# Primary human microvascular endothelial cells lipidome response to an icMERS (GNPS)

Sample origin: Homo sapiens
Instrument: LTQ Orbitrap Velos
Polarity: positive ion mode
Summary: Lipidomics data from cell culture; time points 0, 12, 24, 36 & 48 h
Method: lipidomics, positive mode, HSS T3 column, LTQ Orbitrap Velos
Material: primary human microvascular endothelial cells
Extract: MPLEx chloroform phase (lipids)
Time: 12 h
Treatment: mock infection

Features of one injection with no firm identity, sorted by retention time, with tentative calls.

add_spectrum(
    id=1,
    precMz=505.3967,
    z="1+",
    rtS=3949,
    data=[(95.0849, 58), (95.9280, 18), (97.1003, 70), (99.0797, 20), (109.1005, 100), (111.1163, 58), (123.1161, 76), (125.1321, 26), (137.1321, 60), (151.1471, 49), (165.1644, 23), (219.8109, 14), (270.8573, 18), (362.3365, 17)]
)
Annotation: Fragments with one fitting formula: 151.1471 C11H19+, 137.1321 C10H17+, 125.1321 C9H17+, 123.1161 C9H15+, 111.1163 C8H15+, 109.1005 C8H13+, 99.0797 C6H11O+, 97.1003 C7H13+, 95.0849 C7H11+.

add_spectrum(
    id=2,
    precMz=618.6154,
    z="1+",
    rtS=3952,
    data=[(250.2823, 22), (264.2855, 50), (282.3017, 5), (354.4079, 4), (588.6149, 15), (600.6061, 100, "C41H78NO+ (H2O lost)")]
)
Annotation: Ion C41H80NO2+, likely [M+H-H2O]+ of C41H81NO3; structure open. A better scan would help confirm this.

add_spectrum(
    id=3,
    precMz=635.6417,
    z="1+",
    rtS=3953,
    data=[(95.0849, 79, "C7H11+"), (97.1006, 83, "C7H13+"), (98.1037, 34), (109.1009, 100, "C8H13+"), (111.1162, 51, "C8H15+"), (123.1168, 72, "C9H15+"), (137.1315, 37, "C10H17+"), (171.9696, 31), (245.1153, 41), (245.8460, 32), (296.3309, 34, "C20H42N+"), (324.3177, 39), (352.3918, 40, "C24H50N+"), (607.2690, 31)]
)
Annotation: Tentative composition C41H83N2O2+. Another ion of the same compound would help confirm this.

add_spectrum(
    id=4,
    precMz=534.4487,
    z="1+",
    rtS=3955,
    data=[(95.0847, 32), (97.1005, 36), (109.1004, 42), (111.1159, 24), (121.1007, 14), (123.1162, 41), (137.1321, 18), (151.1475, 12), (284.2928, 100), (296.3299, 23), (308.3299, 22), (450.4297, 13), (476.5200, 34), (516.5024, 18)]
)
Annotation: Candidate ion formulas, none certain: C33H60NO4+ (75% of fragment height). Under C33H60NO4+: main product ions: 450.4297 C29H56NO2+, 308.3299 C21H42N+, 296.3299 C20H42N+, 284.2928 C18H38NO+, 151.1475 C11H19+, 137.1321 C10H17+, 123.1162 C9H15+, 121.1007 C9H13+, 111.1159 C8H15+, 109.1004 C8H13+, 97.1005 C7H13+, 95.0847 C7H11+.

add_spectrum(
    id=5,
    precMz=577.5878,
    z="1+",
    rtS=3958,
    data=[(95.0849, 96, "C7H11+"), (97.1005, 62, "C7H13+"), (107.0850, 28, "C8H11+"), (109.1006, 100, "C8H13+"), (111.1163, 46, "C8H15+"), (121.1006, 50, "C9H13+"), (123.1163, 88, "C9H15+"), (125.1320, 20, "C9H17+"), (135.1164, 43, "C10H15+"), (137.1320, 41, "C10H17+"), (149.1318, 44, "C11H17+"), (151.1475, 29, "C11H19+"), (163.1477, 23, "C12H19+"), (559.5826, 23)]
)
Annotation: Ion C39H77O2+, likely [M+H]+ of C39H76O2; structure open.

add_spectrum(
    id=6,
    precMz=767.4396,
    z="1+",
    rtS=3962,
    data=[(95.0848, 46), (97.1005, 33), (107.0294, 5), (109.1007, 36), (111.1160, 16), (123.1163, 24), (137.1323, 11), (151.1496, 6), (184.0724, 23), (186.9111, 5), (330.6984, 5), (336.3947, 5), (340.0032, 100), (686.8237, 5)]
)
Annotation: Fragments with one fitting formula: 137.1323 C10H17+, 123.1163 C9H15+, 111.1160 C8H15+, 109.1007 C8H13+, 97.1005 C7H13+, 95.0848 C7H11+.

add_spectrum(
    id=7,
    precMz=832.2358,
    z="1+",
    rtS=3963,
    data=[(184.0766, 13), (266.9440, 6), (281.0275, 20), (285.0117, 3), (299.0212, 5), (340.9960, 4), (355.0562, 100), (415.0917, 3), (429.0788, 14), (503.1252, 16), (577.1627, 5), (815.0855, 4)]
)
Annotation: Reads as siloxane background ion. A better scan would help confirm this.

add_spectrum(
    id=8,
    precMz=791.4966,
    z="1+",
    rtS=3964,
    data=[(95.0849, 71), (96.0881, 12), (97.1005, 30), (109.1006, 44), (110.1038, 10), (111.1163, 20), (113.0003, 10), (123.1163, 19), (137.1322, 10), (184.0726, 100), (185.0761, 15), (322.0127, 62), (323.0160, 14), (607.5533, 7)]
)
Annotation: Fragments with one fitting formula: 137.1322 C10H17+, 123.1163 C9H15+, 111.1163 C8H15+, 109.1006 C8H13+, 97.1005 C7H13+, 95.0849 C7H11+.

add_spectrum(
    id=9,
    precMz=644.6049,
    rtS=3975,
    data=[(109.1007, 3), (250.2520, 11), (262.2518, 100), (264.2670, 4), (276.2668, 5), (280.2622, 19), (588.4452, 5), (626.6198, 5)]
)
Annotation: Candidate ion formulas, none certain: C41H78N3O2+ (78% of fragment height).

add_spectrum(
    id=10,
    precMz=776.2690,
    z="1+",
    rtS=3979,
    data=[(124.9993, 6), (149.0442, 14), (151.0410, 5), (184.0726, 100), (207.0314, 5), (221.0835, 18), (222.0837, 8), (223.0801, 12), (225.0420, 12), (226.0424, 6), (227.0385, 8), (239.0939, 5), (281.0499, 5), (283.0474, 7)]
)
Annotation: Reads as siloxane background ion. A better scan would help confirm this.

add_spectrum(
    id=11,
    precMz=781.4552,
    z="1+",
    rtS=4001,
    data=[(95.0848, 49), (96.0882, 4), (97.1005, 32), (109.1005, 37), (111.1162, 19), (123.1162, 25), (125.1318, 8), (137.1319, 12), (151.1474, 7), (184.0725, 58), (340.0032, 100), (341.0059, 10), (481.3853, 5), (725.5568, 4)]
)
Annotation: Fragments with one fitting formula: 151.1474 C11H19+, 137.1319 C10H17+, 125.1318 C9H17+, 123.1162 C9H15+, 111.1162 C8H15+, 109.1005 C8H13+, 97.1005 C7H13+, 95.0848 C7H11+.

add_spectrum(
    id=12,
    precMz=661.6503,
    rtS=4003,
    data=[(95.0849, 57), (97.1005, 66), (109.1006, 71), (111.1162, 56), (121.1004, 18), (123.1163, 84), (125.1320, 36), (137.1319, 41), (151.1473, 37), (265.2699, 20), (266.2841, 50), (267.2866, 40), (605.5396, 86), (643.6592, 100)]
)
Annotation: Fragments with one fitting formula: 151.1473 C11H19+, 137.1319 C10H17+, 125.1320 C9H17+, 123.1163 C9H15+, 121.1004 C9H13+, 111.1162 C8H15+, 109.1006 C8H13+, 97.1005 C7H13+, 95.0849 C7H11+.

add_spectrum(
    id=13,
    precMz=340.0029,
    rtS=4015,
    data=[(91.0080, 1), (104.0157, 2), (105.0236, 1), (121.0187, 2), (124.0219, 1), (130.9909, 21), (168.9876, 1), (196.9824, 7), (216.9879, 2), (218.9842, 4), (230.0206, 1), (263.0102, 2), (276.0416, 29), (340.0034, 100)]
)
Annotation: Candidate ion formulas, none certain: C12H10N3O5S2+ (93% of fragment height).

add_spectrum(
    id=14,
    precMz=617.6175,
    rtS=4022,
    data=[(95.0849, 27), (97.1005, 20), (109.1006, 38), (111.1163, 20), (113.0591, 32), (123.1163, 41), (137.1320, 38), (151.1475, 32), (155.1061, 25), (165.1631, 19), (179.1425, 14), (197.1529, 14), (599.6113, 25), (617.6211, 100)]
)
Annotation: Candidate ion formulas, none certain: C42H81O2+ (100% of fragment height). Under C42H81O2+: peaks explained: 599.6113 C42H79O+, 197.1529 C12H21O2+, 179.1425 C12H19O+, 165.1631 C12H21+, 155.1061 C9H15O2+, 151.1475 C11H19+, 137.1320 C10H17+, 123.1163 C9H15+, 113.0591 C6H9O2+, 111.1163 C8H15+, 109.1006 C8H13+, 97.1005 C7H13+, 95.0849 C7H11+.

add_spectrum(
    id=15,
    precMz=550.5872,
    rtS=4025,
    data=[(256.2626, 2), (284.2937, 51, "C18H38NO+"), (300.3250, 2, "C19H42NO+"), (312.3247, 2), (550.5880, 100, "precursor")]
)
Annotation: Tentative composition C37H76NO+. A better scan would help confirm this.
